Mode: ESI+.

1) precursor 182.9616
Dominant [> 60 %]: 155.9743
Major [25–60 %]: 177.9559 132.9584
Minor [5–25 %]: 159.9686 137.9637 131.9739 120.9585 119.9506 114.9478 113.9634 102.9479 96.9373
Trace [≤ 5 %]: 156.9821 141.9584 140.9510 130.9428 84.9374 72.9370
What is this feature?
Likely inorganic or metal-containing ion. Confidence 0.80. Elutes at 1.4 min.

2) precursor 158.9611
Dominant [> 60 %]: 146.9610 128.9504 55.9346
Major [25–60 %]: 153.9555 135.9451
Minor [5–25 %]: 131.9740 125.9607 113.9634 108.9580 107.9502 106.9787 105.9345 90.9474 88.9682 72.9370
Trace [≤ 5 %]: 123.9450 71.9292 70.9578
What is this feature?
Likely inorganic or metal-containing ion. Confidence 0.80. Elutes at 1.4 min.

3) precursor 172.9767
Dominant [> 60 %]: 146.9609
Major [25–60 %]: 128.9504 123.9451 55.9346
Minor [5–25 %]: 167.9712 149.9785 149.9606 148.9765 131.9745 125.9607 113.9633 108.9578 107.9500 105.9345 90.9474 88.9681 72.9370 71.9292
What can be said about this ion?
Likely inorganic or metal-containing ion. Confidence 0.80. Elutes at 1.6 min.

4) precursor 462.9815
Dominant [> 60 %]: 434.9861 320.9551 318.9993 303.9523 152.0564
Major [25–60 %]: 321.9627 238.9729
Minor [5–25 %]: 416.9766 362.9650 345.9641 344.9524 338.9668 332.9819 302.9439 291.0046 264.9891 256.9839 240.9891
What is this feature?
Likely inorganic or metal-containing ion. Confidence 0.80. Elutes at 1.6 min.

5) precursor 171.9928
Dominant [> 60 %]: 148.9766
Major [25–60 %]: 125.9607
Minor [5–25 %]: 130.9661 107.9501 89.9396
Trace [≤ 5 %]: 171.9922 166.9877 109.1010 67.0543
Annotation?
Likely inorganic or metal-containing ion. Confidence 0.80. Elutes at 1.4 min.

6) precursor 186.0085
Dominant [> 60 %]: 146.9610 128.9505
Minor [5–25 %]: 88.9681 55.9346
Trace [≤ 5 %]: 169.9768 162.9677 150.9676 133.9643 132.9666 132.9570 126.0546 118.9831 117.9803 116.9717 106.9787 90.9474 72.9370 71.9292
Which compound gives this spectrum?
Likely inorganic or metal-containing ion. Confidence 0.80. Elutes at 1.5 min.

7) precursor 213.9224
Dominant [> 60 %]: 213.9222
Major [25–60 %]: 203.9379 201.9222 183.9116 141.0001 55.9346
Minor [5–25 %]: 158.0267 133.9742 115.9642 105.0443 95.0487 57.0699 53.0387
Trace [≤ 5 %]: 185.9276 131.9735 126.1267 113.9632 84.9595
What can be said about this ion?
Likely inorganic or metal-containing ion. Confidence 0.80. Elutes at 1.5 min.

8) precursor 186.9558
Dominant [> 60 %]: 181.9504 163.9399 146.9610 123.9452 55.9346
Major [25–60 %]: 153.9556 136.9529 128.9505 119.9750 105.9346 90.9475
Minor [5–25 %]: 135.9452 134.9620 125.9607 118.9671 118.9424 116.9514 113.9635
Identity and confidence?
Likely inorganic or metal-containing ion. Confidence 0.80. Elutes at 1.6 min.

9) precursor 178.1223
Dominant [> 60 %]: 178.1222 [C11H16NO+ (precursor)]
Major [25–60 %]: 119.0489 [C8H7O+ (C3H9N lost)]
Minor [5–25 %]: 172.9522 172.9415 132.1019 116.0703 91.0540 [C7H7+ (C4H9NO lost)] 88.0214 58.0653 [C3H8N+ (C8H8O lost)] 56.9650
Trace [≤ 5 %]: 160.0966 160.0766 155.9744 154.9314 118.0858 102.9478 88.0754 59.0730
Best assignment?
Likely formula C11H16NO ([M]+, ion C11H16NO+). A better scan would help confirm this. Confidence 0.79. Elutes at 1.4 min.
Chance of each structure for C11H16NO [M]+: trimethyl(phenacyl)azanium, C[N+](C)(C)CC(=O)c1ccccc1: 13% | (2-formylphenyl)methyl-trimethylazanium, C[N+](C)(C)Cc1ccccc1C=O: 6% | not listed: 81%

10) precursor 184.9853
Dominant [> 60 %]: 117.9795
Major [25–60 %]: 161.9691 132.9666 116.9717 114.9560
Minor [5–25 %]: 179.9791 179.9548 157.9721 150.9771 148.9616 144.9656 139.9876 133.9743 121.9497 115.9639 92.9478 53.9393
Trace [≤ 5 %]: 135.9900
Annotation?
Likely inorganic or metal-containing ion. Confidence 0.80. Elutes at 1.6 min.

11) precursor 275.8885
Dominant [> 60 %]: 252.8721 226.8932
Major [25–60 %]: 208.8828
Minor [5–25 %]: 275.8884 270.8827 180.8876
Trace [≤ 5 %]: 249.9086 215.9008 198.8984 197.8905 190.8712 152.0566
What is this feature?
Likely inorganic or metal-containing ion. Confidence 0.80. Elutes at 1.6 min.

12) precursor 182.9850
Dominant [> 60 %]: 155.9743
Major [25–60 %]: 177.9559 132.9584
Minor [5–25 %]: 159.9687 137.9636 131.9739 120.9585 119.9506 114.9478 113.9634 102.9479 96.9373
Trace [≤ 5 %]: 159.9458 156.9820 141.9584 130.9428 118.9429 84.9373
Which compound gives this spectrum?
Likely inorganic or metal-containing ion. Confidence 0.80. Elutes at 1.4 min.

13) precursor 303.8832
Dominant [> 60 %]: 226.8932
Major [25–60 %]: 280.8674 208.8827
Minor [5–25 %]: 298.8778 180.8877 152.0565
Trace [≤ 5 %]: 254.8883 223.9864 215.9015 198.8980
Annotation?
Likely inorganic or metal-containing ion. Confidence 0.80. Elutes at 1.6 min.

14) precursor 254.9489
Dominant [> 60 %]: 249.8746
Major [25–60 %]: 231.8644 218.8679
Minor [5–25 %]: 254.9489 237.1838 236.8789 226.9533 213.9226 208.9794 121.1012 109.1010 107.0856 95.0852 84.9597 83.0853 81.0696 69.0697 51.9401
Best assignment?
Likely inorganic or metal-containing ion. A better scan would help confirm this. Confidence 0.78. Elutes at 1.5 min.

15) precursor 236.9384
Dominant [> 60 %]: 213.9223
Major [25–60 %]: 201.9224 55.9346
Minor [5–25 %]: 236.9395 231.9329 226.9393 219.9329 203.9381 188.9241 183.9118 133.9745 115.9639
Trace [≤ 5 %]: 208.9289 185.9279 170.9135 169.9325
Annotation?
Likely inorganic or metal-containing ion. Confidence 0.80. Elutes at 1.6 min.

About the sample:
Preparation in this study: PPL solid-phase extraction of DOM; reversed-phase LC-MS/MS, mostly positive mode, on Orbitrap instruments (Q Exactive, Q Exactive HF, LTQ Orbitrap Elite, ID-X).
Run type: pooled QC
Method: laboratory 16
Project: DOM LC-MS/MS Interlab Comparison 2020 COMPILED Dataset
